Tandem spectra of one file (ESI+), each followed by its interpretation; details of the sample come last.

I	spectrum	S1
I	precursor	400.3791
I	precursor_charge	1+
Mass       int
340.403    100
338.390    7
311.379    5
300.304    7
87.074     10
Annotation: Best ion formula, uncertain: C24H50NO3+. This scan alone may not settle the call. Much of the strong signal is not assigned to this ion. tR 14.9 min.

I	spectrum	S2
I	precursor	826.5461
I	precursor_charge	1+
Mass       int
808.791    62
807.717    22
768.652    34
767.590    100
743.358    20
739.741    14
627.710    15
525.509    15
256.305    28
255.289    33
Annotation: Best ion formula, uncertain: C41H81NO13P+. This ion alone may not settle the call. tR 14.9 min.

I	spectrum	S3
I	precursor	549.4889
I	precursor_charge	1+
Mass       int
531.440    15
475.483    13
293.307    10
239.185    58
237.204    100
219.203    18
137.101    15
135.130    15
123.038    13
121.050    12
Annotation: Ion formula C35H65O4+; adduct and structure open. This scan alone may not settle the call. Much of the strong signal is not assigned to this ion. tR 14.9 min.

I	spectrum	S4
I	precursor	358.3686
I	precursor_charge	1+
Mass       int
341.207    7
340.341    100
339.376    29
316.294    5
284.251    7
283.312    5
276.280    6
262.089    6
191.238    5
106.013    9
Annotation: Best ion formula, uncertain: C22H48NO2+. Much of the strong signal is not assigned to this ion. tR 14.9 min.

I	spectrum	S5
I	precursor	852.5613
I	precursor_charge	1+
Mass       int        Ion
765.446    15
691.434    3
597.244    5
437.207    4
435.190    4
305.003    7
286.991    100
268.981    4
184.074    6          C5H15NO4P+
Annotation: Best ion formula, uncertain: C43H83NO13P+. This ion alone may not settle the call. tR 15.0 min.

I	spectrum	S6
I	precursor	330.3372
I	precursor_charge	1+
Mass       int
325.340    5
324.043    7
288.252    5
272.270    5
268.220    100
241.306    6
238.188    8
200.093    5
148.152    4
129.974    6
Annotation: Best ion formula, uncertain: C20H44NO2+. Much of the strong signal is not assigned to this ion. tR 15.0 min.

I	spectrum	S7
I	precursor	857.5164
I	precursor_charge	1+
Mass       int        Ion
671.603    4
615.537    6          C40H71O4+
597.519    43
575.484    36         C40H63O2+
283.001    100
Annotation: Ion C43H79NaO13P+, likely [M+Na]+ of C43H79O13P; structure open. This scan alone may not settle the call. tR 15.0 min.

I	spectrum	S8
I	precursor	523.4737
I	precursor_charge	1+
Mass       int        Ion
523.473    100        precursor
351.382    18
239.238    15         C16H31O+
211.206    23         C14H27O+
137.133    9          C10H17+
123.117    15         C9H15+
111.117    9          C8H15+
109.101    29         C8H13+
97.101     14         C7H13+
95.086     39         C7H11+
Annotation: Best ion formula, uncertain: C33H63O4+. tR 15.0 min.

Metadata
Species: Homo sapiens
Instrument: LTQ Orbitrap Velos
Sample metadata: material: cells; treatment: viral protein orf9b plasmid; time: 48 h; strain: HEK293T
Dataset: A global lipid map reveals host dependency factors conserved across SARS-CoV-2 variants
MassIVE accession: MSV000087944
